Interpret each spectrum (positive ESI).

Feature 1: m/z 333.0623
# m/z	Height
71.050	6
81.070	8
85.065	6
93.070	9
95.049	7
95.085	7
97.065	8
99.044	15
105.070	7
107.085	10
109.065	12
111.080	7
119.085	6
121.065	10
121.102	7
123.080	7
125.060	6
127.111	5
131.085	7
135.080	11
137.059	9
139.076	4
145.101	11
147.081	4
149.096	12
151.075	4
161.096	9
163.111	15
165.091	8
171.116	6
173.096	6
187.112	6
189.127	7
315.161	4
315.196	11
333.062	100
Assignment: Likely Sulfadimethoxine, COc1cc(NS(=O)(=O)c2ccc(N)cc2)nc(OC)n1 (C12H14N4O4S, [M+Na]+). This scan alone may not settle the call. Estimated probability 0.78. Eluted at 218 s.
Chance of each structure for C12H14N4O4S [M+Na]+: 0.78 Sulfadimethoxine, COc1cc(NS(=O)(=O)c2ccc(N)cc2)nc(OC)n1; 0.22 none of these

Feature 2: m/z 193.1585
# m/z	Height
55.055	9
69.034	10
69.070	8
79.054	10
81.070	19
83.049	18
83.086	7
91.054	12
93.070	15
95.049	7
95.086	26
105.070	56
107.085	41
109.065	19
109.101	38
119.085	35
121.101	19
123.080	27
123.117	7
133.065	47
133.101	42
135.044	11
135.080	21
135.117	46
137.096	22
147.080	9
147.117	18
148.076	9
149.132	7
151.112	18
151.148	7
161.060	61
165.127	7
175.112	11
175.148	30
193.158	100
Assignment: Neutral losses: H2O to 175.148, C3H6 to 151.112, C2H6O to 147.117, C4H8 to 137.096. Assigned ions: 135.117 C10H15+, 105.070 C8H9+. Composition C13H21O+; not identified further. Estimated probability 1.00. Eluted at 216 s.

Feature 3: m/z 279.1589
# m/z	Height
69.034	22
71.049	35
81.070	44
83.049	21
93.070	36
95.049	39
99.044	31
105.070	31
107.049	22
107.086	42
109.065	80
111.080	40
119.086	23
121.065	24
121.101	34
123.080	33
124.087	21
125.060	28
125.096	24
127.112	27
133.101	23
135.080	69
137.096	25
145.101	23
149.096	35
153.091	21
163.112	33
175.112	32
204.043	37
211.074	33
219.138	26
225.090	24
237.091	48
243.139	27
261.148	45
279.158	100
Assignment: Neutral losses: H2O to 261.148, 2 H2O to 243.139, C2H4O2 to 219.138, C6H10O4 to 133.101. Main product ions: 261.148 C16H21O3+, 111.080 C7H11O+, 109.065 C7H9O+, 107.086 C8H11+, 95.049 C6H7O+, 81.070 C6H9+. Likely formula C16H22O4 ([M+H]+, ion C16H23O4+). Estimated probability 0.80. Eluted at 219 s.

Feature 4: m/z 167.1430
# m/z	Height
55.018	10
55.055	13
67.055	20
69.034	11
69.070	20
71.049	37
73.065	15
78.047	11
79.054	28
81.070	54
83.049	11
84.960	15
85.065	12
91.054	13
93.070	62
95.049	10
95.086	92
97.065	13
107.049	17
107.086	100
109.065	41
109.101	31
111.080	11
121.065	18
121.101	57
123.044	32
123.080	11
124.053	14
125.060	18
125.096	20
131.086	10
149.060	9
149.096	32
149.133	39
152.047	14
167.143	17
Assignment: Neutral losses: H2O to 149.133, C3H6 to 125.096, C4H8 to 111.080. Main product ions: 107.086 C8H11+, 95.086 C7H11+. Likely formula C11H18O ([M+H]+, ion C11H19O+). Estimated probability 0.82. Eluted at 214 s.
Chance of each structure for C11H18O [M+H]+: 0.12 Nopol, CC1(C)C2CC=C(CCO)C1C2; 0.88 none of these

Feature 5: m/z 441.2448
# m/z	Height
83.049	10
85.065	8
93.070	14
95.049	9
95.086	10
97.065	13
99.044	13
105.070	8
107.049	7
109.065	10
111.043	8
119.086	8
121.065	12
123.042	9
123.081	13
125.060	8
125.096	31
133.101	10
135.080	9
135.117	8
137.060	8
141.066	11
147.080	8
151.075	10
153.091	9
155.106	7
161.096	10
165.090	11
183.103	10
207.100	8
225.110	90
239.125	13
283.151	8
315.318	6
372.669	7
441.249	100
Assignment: By mass alone: 141.066 C6H9N2O2+, 133.101 C10H13+, 125.096 C8H13O+, 121.065 C8H9O+, 99.044 C5H7O2+, 97.065 C6H9O+, 93.070 C7H9+, 83.049 C5H7O+. Formula: undetermined. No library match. Eluted at 220 s.

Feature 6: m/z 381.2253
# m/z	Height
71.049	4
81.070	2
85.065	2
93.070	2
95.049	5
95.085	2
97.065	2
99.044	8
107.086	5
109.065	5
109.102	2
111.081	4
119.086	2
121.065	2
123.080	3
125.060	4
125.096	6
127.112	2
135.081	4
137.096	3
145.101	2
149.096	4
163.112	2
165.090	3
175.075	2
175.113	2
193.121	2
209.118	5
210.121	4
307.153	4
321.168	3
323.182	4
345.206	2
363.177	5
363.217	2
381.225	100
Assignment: By mass alone: 149.096 C10H13O+, 125.096 C8H13O+, 125.060 C7H9O2+, 109.065 C7H9O+, 107.086 C8H11+, 99.044 C5H7O2+, 95.049 C6H7O+, 71.049 C4H7O+. Formula: undetermined. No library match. Eluted at 213 s.

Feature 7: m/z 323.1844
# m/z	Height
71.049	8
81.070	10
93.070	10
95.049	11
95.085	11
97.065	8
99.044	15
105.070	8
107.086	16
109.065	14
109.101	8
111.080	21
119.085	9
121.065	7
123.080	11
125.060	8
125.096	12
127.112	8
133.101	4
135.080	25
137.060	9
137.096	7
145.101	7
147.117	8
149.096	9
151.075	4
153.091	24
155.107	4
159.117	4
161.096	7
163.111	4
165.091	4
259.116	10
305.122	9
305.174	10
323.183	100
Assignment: Neutral losses: H2O to 305.174. Ion formula probably C18H27O5+. This scan alone may not settle the call. Estimated probability 0.68. Eluted at 214 s.

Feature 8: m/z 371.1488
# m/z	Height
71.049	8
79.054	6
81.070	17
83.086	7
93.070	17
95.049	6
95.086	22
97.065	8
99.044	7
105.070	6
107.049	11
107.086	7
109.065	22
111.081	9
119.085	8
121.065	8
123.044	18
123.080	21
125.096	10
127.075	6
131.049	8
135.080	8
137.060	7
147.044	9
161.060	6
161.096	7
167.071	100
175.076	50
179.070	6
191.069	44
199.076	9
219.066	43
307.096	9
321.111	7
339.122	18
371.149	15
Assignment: Main product ions: 175.076 C11H11O2+, 167.071 C9H11O3+. Ion formula probably C21H23O6+. Estimated probability 0.81. Eluted at 213 s.

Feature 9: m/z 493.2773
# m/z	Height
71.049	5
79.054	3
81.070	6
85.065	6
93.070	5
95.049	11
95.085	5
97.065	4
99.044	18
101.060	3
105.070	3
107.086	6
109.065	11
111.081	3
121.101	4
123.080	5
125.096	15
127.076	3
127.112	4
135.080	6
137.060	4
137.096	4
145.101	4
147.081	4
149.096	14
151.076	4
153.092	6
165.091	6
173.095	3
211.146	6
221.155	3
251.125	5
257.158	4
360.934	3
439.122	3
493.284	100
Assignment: By mass alone: 149.096 C10H13O+, 125.096 C8H13O+, 109.065 C7H9O+, 107.086 C8H11+, 99.044 C5H7O2+, 95.049 C6H7O+, 85.065 C5H9O+, 81.070 C6H9+. Candidate ion formulas, none certain: C25H42NaO8+ (score 0.08, explains 91%). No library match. Eluted at 215 s.

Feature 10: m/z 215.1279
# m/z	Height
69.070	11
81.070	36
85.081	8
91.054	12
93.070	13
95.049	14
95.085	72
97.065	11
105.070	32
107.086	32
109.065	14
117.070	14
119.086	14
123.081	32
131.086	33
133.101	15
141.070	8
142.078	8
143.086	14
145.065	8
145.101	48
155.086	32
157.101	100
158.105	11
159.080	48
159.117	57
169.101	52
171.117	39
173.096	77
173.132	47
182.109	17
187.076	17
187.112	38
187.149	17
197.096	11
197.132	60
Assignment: Neutral losses: C6H10O4 to 69.070. Composition C11H19O4+; not identified further. This scan alone may not settle the call. Eluted at 222 s.

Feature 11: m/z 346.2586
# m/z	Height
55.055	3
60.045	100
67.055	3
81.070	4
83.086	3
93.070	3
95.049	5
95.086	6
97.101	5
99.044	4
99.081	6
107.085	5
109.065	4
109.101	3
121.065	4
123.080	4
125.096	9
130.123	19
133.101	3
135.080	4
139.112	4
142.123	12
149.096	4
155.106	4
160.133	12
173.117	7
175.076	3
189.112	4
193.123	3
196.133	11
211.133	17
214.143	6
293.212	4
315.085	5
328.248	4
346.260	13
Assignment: Likely formula C18H35NO5 ([M+H]+, ion C18H36NO5+). This scan alone may not settle the call. Estimated probability 0.71. Eluted at 217 s.

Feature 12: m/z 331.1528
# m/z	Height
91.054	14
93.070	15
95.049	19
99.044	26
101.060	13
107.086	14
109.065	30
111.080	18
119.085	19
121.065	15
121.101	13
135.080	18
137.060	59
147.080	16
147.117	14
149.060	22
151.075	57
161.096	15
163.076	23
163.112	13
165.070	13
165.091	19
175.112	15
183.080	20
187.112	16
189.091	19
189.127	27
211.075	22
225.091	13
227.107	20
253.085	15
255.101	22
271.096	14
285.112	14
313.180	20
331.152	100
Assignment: Neutral losses: C2H6O to 285.112. By mass alone: 165.091 C10H13O2+, 151.075 C9H11O2+, 137.060 C8H9O2+, 119.085 C9H11+, 111.080 C7H11O+, 109.065 C7H9O+, 99.044 C5H7O2+, 95.049 C6H7O+. Candidate ion formulas, none certain: C19H23O5+ (score 0.48, explains 95%). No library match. Eluted at 214 s.

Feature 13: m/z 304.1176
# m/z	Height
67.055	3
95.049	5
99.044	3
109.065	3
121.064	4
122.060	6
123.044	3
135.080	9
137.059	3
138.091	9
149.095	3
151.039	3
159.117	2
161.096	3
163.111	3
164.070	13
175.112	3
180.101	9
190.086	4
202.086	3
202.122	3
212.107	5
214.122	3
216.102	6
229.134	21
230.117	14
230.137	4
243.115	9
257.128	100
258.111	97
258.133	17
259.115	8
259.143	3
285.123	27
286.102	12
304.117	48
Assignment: Neutral losses: CH2O2 to 258.111, C2H2O3 to 230.117. Ion formula probably C16H18NO5+. This ion alone may not settle the call. Eluted at 214 s.

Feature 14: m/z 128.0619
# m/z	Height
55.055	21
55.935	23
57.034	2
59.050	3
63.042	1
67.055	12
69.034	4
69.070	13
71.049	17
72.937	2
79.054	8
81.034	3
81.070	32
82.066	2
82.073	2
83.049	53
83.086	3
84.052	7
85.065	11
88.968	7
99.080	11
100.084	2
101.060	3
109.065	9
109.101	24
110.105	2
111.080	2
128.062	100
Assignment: By mass alone: 67.055 C5H7+. Formula: undetermined. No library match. Eluted at 215 s.

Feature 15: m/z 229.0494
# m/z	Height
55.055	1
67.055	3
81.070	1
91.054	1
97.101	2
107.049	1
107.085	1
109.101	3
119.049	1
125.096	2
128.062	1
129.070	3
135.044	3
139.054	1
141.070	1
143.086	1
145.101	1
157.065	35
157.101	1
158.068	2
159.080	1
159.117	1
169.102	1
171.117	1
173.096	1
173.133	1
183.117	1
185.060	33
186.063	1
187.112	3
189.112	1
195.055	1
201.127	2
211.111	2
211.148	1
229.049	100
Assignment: Neutral losses: CO2 to 185.060. Main product ions: 185.060 C12H9O2+, 157.065 C11H9O+. Tentatively Urolithin, O=c1oc2cc(O)ccc2c2ccc(O)cc12 (C13H8O4, [M+H]+). Estimated probability 0.58. Eluted at 219 s.
Chance of each structure for C13H8O4 [M+H]+: 0.58 Urolithin, O=c1oc2cc(O)ccc2c2ccc(O)cc12; 0.42 none of these

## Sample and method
Species: Homo sapiens
MS platform: Q Exactive
Sample: time: visit 1; material: stool; treatment: sleep restriction/sleep loss; method: C18 reverse phase, positive mode, Q Exactive; extract: ethanol-water (9:1)
Project: ONR Primary - Stool
